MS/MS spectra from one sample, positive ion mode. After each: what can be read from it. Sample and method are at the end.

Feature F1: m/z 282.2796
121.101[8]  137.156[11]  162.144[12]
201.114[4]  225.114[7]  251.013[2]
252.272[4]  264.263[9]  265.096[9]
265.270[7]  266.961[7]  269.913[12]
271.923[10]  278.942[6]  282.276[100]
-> Best ion formula, uncertain: C18H36NO+. A better scan would help confirm this. Elutes at 5.5 min.

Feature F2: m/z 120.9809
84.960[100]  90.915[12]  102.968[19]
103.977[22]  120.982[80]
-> Likely inorganic or metal-containing ion. A better scan would help confirm this. (p = 0.76). Elutes at 5.5 min.

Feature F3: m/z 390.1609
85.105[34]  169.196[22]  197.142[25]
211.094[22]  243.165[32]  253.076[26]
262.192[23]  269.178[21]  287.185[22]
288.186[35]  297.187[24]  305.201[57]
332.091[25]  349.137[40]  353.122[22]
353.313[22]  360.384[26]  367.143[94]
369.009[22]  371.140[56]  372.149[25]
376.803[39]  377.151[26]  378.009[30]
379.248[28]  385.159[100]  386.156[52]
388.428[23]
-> Mass differences fit H2O to 372.149. Fragments with one fitting formula: 169.196 C12H25+. Formula: undetermined. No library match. Elutes at 5.8 min.

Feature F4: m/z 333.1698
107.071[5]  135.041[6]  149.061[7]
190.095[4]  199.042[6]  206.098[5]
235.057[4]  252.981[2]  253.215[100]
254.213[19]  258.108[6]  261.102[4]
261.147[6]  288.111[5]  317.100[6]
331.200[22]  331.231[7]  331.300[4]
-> Mass differences fit SO3 to 253.215. Tentatively C12-ae1s (tentative), CCCCCCCCCCCCOCCOS(=O)(=O)O or a related isomer (C14H30O5S, [M+Na]+). Likely class: Organic sulfuric acids and derivatives. (p = 0.61). Elutes at 5.8 min.
Structure candidates for C14H30O5S [M+Na]+, most likely first: C12-ae1s (tentative), CCCCCCCCCCCCOCCOS(=O)(=O)O (0.61); none of these (0.39)

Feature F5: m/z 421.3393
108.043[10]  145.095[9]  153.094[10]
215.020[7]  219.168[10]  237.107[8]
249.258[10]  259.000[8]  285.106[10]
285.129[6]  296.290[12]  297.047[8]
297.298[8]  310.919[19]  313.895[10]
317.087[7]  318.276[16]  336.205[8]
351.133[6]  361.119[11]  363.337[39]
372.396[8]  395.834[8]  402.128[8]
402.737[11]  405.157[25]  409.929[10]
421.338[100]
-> The ion is C23H46N2NaO3+. This ion alone may not settle the call. Elutes at 5.8 min.

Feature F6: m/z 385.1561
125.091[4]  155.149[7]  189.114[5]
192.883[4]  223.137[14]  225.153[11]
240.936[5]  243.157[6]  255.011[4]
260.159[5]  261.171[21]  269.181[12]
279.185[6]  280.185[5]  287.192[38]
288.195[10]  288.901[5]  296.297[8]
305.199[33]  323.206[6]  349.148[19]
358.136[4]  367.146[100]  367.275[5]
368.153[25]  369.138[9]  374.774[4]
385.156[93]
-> Mass differences fit H2O to 367.146, SO3 to 305.199. Formula: undetermined. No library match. Elutes at 5.8 min.

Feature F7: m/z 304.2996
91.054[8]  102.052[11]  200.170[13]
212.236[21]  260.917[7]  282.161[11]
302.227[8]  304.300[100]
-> Best ion formula, uncertain: C21H38N+. Elutes at 5.8 min.

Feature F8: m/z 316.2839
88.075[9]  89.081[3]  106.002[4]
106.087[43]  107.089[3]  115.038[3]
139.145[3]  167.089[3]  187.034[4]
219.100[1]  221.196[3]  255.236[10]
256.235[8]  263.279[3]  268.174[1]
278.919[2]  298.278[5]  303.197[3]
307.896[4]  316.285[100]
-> Best ion formula, uncertain: C18H38NO3+. A better scan would help confirm this. (p = 0.72). Elutes at 5.9 min.
Structure candidates for C18H37NO3 [M+H]+, most likely first: N,N-bis(2-hydroxyethyl)tetradecanamide, CCCCCCCCCCCCCC(=O)N(CCO)CCO (0.22); none of these (0.78)

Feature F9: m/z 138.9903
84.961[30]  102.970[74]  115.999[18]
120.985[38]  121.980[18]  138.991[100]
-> Likely inorganic or metal-containing ion. (p = 0.80). Elutes at 5.7 min.

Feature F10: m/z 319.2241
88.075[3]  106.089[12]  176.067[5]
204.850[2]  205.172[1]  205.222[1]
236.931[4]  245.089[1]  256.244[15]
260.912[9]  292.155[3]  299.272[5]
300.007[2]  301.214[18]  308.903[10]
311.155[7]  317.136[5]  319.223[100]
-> Mass differences fit H2O to 301.214. Best ion formula, uncertain: C20H31O3+. A better scan would help confirm this. Elutes at 5.9 min.

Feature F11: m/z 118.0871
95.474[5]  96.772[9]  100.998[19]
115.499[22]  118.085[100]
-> Best ion formula, uncertain: C5H12NO2+. A better scan would help confirm this. Elutes at 5.5 min.

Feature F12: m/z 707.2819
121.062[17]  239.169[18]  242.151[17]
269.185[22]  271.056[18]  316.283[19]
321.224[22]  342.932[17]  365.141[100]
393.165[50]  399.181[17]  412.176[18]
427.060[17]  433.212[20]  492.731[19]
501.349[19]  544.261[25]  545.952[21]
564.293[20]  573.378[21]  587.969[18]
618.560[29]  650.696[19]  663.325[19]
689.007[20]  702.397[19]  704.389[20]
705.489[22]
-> Tentatively Di(propylene glycol) dibenzoate, CC(COCC(C)OC(=O)c1ccccc1)OC(=O)c1ccccc1 or a related isomer (C20H22O5, [2M+Na]+). This ion alone may not settle the call. (p = 0.61). Elutes at 5.9 min.

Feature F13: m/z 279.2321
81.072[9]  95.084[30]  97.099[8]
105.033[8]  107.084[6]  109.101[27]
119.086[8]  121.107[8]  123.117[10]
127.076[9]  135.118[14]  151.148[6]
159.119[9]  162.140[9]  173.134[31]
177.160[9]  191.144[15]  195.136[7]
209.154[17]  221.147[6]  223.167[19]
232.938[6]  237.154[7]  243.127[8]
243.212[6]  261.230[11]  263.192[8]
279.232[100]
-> Mass differences fit 2 H2O to 243.212. The ion is C18H31O2+. (p = 0.98). Elutes at 5.9 min.

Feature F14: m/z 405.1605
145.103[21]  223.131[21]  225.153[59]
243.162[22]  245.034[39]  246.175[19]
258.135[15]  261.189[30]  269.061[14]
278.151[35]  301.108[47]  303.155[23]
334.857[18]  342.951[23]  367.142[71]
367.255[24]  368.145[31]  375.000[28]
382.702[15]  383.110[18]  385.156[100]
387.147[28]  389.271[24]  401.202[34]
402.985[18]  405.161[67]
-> Mass differences fit H2O to 387.147, HF to 385.156. Best ion formula, uncertain: C19H23ClFN6O+. (p = 0.58). Elutes at 5.8 min.
Structure candidates for C19H22ClFN6O [M+H]+, most likely first: CC1(F)CCN(c2nc(-c3cnc(N)c(Cl)c3)cc(N3CC4CC3CO4)n2)C1 (0.31); none of these (0.69)

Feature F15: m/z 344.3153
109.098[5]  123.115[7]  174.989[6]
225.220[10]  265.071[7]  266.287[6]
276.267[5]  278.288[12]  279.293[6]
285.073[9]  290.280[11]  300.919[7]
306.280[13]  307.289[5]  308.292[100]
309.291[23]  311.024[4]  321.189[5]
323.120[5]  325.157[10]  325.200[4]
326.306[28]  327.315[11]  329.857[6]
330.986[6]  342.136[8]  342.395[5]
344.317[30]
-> Mass differences fit H2O to 326.306, 2 H2O to 308.292. The ion is C20H42NO3+. A better scan would help confirm this. (p = 0.97). Elutes at 5.4 min.

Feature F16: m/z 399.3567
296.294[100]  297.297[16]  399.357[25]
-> [M+H]+ of C23H46N2O3; probably pendecamaine, CCCCCCCCCCCCCCCC(=O)NCCC[N+](C)(C)CC(=O)[O-] or a near isomer. Likely class: Carboxylic acids and derivatives. (p = 0.80). Elutes at 5.9 min.
Structure candidates for C23H46N2O3 [M+H]+, most likely first: pendecamaine, CCCCCCCCCCCCCCCC(=O)NCCC[N+](C)(C)CC(=O)[O-] (0.80); none of these (0.20)

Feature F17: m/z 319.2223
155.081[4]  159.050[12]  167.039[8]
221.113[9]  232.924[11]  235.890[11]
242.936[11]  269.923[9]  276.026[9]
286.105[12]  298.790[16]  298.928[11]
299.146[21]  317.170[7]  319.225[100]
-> Best ion formula, uncertain: C18H32NaO3+. This ion alone may not settle the call. Much of the strong signal is not assigned to this ion. Elutes at 5.5 min.

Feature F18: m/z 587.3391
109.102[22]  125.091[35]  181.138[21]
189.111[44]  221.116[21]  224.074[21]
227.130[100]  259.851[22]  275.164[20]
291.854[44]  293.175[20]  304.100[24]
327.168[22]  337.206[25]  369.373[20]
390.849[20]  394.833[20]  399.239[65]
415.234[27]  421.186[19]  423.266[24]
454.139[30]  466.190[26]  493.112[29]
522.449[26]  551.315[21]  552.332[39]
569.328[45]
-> Mass differences fit H2O to 569.328, 2 H2O to 551.315. Best ion formula, uncertain: C30H51O11+. A better scan would help confirm this. Elutes at 5.6 min.

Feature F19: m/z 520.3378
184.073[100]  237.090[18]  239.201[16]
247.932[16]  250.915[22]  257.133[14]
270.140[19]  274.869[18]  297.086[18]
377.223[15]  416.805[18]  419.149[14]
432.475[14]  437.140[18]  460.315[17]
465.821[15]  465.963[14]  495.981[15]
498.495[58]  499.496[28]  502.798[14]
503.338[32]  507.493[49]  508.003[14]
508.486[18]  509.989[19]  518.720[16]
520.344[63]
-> Mass differences fit C2H4O2 to 460.315. The ion is C26H51NO7P+. A better scan would help confirm this. Much of the strong signal is not assigned to this ion. Elutes at 5.6 min.

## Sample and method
Organism or sample type: Homo sapiens
Instrument: maXis
Preparation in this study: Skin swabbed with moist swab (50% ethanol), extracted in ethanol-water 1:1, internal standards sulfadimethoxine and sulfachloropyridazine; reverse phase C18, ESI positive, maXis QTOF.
Material: facial skin swab
Method: C18 reverse phase, ESI positive, maXis
Extract: ethanol-water 1:1
Clinical group: healthy
Study: Shiseido skin samples
